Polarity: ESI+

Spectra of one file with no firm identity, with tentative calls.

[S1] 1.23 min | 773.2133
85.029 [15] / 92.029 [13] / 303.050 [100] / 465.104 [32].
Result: Ion C33H41O21+, likely [M+H]+ of C33H40O21; structure open. Class: Flavonoids.
Annotated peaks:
- 465.104: C21H21O12+
- 303.050: C15H11O7+
- 85.029: C4H5O2+
Candidates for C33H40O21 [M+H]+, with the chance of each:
- CC1OC(OC2C(Oc3c(-c4ccc(O)c(O)c4)oc4cc(OC5OC(CO)C(O)C(O)C5O)cc(O)c4c3=O)OC(CO)C(O)C2O)C(O)C(O)C1O: 0.08
- CC1OC(OCC2OC(Oc3c(-c4ccc(O)cc4)oc4cc(O)c(OC5OC(CO)C(O)C(O)C5O)c(O)c4c3=O)C(O)C(O)C2O)C(O)C(O)C1O: 0.04
- CC1OC(OCC2OC(Oc3cc(O)c4c(=O)c(OC5OC(CO)C(O)C(O)C5O)c(-c5ccc(O)c(O)c5)oc4c3)C(O)C(O)C2O)C(O)C(O)C1O: 0.03
- other: 0.85

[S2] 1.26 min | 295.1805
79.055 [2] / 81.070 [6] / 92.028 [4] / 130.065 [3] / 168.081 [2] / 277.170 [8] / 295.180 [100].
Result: Ion C19H23N2O+, likely [M+H]+ of C19H22N2O; structure open.
Annotated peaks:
- 295.180: C19H23N2O+ (precursor)
- 277.170: C19H21N2+ loss of H2O
- 168.081: C12H10N+
- 130.065: C9H8N+
- 81.070: C6H9+
- 79.055: C6H7+
Candidates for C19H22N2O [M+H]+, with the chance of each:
- cinchonine, C=CC1CN2CCC1CC2C(O)c1ccnc2ccccc12: 0.32
- C=CC=CN1CCCCC1C(O)c1ccnc2ccccc12: 0.04
- other: 0.64

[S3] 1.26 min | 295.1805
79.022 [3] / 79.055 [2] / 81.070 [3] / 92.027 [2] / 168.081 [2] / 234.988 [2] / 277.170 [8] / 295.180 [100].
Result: Ion C19H23N2O+, likely [M+H]+ of C19H22N2O; structure open.
Annotated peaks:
- 295.180: C19H23N2O+ (precursor)
- 277.170: C19H21N2+ loss of H2O
- 168.081: C12H10N+
- 81.070: C6H9+
- 79.055: C6H7+
Candidates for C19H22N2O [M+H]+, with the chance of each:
- cinchonine, C=CC1CN2CCC1CC2C(O)c1ccnc2ccccc12: 0.32
- C=CC=CN1CCCCC1C(O)c1ccnc2ccccc12: 0.04
- other: 0.64

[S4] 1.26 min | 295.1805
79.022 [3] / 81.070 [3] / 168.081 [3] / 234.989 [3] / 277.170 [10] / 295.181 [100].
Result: Likely cinchonine, C=CC1CN2CCC1CC2C(O)c1ccnc2ccccc12 (C19H22N2O, [M+H]+).
Annotated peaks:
- 295.181: C19H23N2O+ (precursor)
- 277.170: C19H21N2+ loss of H2O
- 168.081: C12H10N+
- 81.070: C6H9+
Candidates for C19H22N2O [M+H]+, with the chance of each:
- cinchonine, C=CC1CN2CCC1CC2C(O)c1ccnc2ccccc12: 0.70
- other: 0.30

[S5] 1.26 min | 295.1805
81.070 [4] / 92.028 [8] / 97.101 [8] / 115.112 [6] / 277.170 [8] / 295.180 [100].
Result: Ion formula C19H23N2O+; adduct and structure open.
Annotated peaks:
- 295.180: C19H23N2O+ (precursor)
- 277.170: C19H21N2+ loss of H2O
- 115.112: C7H15O+
- 97.101: C7H13+
- 81.070: C6H9+

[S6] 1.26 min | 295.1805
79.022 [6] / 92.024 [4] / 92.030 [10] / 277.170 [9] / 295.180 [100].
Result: Tentative composition C19H23N2O+.

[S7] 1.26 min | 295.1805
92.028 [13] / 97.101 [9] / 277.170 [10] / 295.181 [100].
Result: Ion C19H23N2O+, likely [M+H]+ of C19H22N2O; structure open.
Annotated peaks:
- 295.181: C19H23N2O+ (precursor)
- 277.170: C19H21N2+ loss of H2O
- 97.101: C7H13+
Candidates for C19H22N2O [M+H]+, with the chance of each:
- cinchonine, C=CC1CN2CCC1CC2C(O)c1ccnc2ccccc12: 0.36
- other: 0.64

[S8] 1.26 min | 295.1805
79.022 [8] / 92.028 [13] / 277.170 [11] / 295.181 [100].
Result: Tentative composition C19H23N2O+.

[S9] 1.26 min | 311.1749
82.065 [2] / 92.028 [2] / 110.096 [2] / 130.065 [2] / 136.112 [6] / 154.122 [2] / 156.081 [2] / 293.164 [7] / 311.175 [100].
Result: Ion C19H23N2O2+, likely [M+H]+ of C19H22N2O2; structure open.
Annotated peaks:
- 311.175: C19H23N2O2+ (precursor)
- 293.164: C19H21N2O+ loss of H2O
- 156.081: C11H10N+
- 154.122: C9H16NO+
- 136.112: C9H14N+
- 130.065: C9H8N+
- 110.096: C7H12N+
- 82.065: C5H8N+

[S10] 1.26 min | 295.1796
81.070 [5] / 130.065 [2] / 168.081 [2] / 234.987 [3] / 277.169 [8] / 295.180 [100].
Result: Ion C19H23N2O+, likely [M+H]+ of C19H22N2O; structure open.

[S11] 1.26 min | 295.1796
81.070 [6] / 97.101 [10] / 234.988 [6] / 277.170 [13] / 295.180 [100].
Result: Tentatively cinchonine, C=CC1CN2CCC1CC2C(O)c1ccnc2ccccc12 (C19H22N2O, [M+H]+). This scan alone may not settle the call.
Annotated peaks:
- 295.180: C19H23N2O+ (precursor)
- 277.170: C19H21N2+ loss of H2O
- 97.101: C7H13+
- 81.070: C6H9+
Candidates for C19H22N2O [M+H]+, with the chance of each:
- cinchonine, C=CC1CN2CCC1CC2C(O)c1ccnc2ccccc12: 0.69
- other: 0.31

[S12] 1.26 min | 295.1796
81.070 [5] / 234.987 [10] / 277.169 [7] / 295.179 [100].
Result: Ion formula C19H23N2O+; adduct and structure open.
Annotated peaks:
- 295.179: C19H23N2O+ (precursor)
- 277.169: C19H21N2+ loss of H2O
- 81.070: C6H9+

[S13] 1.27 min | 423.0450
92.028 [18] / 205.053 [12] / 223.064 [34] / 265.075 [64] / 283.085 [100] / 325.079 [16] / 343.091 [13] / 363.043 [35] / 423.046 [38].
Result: Candidate ion formulas, none certain: C12H15N4O11S+ 0.45.

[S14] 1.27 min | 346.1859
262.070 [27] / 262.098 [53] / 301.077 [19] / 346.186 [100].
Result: Ion formula C16H28NO7+; adduct and structure open. This scan alone may not settle the call.

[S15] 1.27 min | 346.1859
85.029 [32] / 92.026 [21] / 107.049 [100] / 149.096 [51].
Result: Tentatively CC(O)CCc1ccc(OC2OC(CO)C(O)C(O)C2O)cc1 or a related isomer (C16H24O7, [M+NH4]+).
Annotated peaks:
- 149.096: C10H13O+
- 107.049: C7H7O+
- 92.026: C6H4O+•
- 85.029: C4H5O2+
Candidates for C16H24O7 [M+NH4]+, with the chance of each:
- Rhododendrin, CC(CCc1ccc(O)cc1)OC1OC(CO)C(O)C(O)C1O: 0.30
- CC(O)CCc1ccc(OC2OC(CO)C(O)C(O)C2O)cc1: 0.24
- other: 0.46

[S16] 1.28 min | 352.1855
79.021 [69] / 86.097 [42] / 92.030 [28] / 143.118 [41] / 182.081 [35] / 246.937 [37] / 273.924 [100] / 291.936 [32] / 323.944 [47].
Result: Ion C17H26N3O5+, likely [M+H]+ of C17H25N3O5; structure open. Some main peaks are unassigned, so the spectrum may be mixed.

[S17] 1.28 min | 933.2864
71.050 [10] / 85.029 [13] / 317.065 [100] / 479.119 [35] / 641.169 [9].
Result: Ion C40H53O25+, likely [M+H]+ of C40H52O25; structure open.
Annotated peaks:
- 479.119: C22H23O12+
- 317.065: C16H13O7+
- 85.029: C4H5O2+
- 71.050: C4H7O+
Candidates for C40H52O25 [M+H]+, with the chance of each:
- COc1cc(-c2oc3cc(OC4OC(CO)C(O)C(O)C4O)cc(O)c3c(=O)c2OC2OC(COC3OC(C)C(O)C(O)C3O)C(O)C(O)C2OC2OC(C)C(O)C(O)C2O)ccc1O: 0.18
- other: 0.82

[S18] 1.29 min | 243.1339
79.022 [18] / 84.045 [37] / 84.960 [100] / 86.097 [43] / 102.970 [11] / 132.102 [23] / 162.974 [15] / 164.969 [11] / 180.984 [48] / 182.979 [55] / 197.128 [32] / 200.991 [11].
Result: Reads as inorganic or metal-containing ion.

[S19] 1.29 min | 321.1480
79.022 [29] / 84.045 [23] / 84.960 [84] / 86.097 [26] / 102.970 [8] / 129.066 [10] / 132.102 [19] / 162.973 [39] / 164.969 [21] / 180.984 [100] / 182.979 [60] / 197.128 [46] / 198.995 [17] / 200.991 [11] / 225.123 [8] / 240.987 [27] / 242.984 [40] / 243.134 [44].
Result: Low-mass fragments fit 132.102 C6H14NO2+, 129.066 C5H9N2O2+, 86.097 C5H12N+, 84.045 C4H6NO+.

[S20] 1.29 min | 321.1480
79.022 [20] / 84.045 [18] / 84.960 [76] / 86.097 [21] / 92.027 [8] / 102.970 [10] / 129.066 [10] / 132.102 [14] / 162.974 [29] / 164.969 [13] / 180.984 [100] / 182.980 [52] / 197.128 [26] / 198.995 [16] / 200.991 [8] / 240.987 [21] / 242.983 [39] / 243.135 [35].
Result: Low-mass fragments fit 132.102 C6H14NO2+, 129.066 C5H9N2O2+, 84.045 C4H6NO+.

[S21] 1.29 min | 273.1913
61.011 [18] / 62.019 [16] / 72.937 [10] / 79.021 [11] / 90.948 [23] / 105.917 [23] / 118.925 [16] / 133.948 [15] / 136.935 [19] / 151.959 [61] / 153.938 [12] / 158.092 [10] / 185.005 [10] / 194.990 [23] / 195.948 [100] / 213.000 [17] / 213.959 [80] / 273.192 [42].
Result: Low-mass fragments fit 158.092 C6H12N3O2+.

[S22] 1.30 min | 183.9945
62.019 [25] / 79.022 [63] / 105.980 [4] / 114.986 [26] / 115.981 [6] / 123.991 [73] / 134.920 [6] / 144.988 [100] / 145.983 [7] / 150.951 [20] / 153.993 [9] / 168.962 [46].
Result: Reads as inorganic or metal-containing ion.

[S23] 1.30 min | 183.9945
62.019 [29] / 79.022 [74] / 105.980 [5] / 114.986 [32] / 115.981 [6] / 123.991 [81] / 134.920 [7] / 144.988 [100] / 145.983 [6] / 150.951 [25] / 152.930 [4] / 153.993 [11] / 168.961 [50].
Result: Reads as inorganic or metal-containing ion.

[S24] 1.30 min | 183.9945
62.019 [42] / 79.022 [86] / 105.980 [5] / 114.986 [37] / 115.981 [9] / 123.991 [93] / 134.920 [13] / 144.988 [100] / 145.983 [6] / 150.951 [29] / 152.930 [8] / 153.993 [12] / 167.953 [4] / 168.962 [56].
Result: Reads as inorganic or metal-containing ion.

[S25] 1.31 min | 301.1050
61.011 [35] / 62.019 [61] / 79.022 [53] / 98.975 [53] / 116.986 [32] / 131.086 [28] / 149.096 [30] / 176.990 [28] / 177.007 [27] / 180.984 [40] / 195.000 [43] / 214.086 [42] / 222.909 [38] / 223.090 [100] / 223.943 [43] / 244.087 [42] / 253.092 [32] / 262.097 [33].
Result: Low-mass fragments fit 149.096 C10H13O+, 131.086 C10H11+.
